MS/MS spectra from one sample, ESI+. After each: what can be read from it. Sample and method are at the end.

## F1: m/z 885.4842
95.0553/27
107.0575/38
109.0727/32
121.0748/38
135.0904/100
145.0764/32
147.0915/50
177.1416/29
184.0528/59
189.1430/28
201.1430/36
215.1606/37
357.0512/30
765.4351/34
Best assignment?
Fragments with one fitting formula: 147.0915 C9H11N2+, 145.0764 C9H9N2+. RT 378 s.

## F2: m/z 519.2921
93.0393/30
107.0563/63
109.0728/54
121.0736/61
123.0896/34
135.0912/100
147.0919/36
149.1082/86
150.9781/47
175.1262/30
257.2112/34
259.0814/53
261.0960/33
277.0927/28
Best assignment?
Fragments with one fitting formula: 147.0919 C9H11N2+, 135.0912 C8H11N2+. RT 327 s.

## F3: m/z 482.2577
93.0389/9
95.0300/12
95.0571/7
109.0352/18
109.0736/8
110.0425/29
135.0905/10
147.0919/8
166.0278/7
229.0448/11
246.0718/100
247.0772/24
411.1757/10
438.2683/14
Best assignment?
Mass differences fit CO2 to 438.2683. Fragments with one fitting formula: 147.0919 C9H11N2+. RT 277 s.

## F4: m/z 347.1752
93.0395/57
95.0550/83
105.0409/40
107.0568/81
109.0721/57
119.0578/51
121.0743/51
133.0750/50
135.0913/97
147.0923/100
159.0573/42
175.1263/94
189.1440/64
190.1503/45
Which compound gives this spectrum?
Fragments with one fitting formula: 135.0913 C8H11N2+. RT 279 s.

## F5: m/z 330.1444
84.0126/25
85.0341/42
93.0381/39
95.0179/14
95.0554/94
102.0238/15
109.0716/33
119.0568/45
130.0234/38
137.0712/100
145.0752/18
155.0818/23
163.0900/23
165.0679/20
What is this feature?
Best ion formula, uncertain: C17H20N3O4+. This scan alone may not settle the call. Some main peaks are unassigned, so the spectrum may be mixed. RT 181 s.

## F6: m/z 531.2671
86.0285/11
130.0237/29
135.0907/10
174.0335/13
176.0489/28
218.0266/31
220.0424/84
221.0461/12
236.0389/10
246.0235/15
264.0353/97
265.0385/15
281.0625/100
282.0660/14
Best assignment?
Candidate ion formulas, none certain: C23H39N4O10+ 0.08. RT 283 s.

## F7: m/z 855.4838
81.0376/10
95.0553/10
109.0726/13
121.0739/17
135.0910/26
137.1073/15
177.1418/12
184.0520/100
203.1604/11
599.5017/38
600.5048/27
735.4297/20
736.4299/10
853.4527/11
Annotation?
Fragments with one fitting formula: 137.1073 C8H13N2+, 135.0910 C8H11N2+. RT 402 s.

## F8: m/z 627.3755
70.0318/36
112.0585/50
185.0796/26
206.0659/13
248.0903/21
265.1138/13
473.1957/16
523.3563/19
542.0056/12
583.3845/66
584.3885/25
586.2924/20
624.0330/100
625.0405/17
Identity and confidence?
Mass differences fit CO2 to 583.3845. RT 299 s.

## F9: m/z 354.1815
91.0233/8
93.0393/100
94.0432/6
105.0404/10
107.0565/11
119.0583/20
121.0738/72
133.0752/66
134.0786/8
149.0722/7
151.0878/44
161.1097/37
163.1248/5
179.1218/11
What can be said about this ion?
Likely formula C20H23N3O3 ([M+H]+, ion C20H24N3O3+). RT 211 s.

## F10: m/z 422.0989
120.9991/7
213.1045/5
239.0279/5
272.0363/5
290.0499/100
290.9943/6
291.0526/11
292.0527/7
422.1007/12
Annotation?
Candidate ion formulas, none certain: C19H18F2N3O4S+ 0.18. RT 46 s.

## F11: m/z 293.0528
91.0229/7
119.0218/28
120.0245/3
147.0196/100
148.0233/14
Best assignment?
Candidate ion formulas, none certain: C11H9N4O6+ 0.11. RT 146 s.

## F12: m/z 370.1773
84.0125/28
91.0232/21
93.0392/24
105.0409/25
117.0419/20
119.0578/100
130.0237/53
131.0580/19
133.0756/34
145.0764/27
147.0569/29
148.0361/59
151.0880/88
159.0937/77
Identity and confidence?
Best ion formula, uncertain: C20H24N3O4+. RT 188 s.

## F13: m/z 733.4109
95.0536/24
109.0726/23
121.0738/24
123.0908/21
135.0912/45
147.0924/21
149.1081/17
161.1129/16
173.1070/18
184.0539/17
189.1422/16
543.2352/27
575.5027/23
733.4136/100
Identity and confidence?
Fragments with one fitting formula: 173.1070 C11H13N2+, 135.0912 C8H11N2+, 123.0908 C7H11N2+. RT 381 s.

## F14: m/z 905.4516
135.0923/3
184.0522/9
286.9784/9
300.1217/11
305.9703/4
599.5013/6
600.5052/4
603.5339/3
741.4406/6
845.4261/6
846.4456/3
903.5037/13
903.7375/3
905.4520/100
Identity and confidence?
Best ion formula, uncertain: C45H70NaO17+. RT 400 s.

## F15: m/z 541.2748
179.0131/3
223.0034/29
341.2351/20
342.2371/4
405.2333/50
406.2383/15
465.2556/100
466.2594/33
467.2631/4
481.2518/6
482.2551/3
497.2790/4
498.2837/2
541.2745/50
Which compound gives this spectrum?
Candidate ion formulas, none certain: C30H41N2O5S+ 0.17. RT 326 s.

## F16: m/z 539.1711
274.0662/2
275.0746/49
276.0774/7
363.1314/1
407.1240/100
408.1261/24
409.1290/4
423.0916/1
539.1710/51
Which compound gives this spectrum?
Candidate ion formulas, none certain: C24H31N2O10S+ 0.19. RT 165 s.

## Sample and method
Organism: Chroogomphus vinicolor
Mass spectrometer: impact HD
Study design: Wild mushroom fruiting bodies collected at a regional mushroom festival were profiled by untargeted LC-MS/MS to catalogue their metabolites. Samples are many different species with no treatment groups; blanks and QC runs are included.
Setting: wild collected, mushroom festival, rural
Material: mushroom fruiting body tissue
Extract: methanol
Data set: Mount Pisgah Mushrooms 2019 Samples
Repository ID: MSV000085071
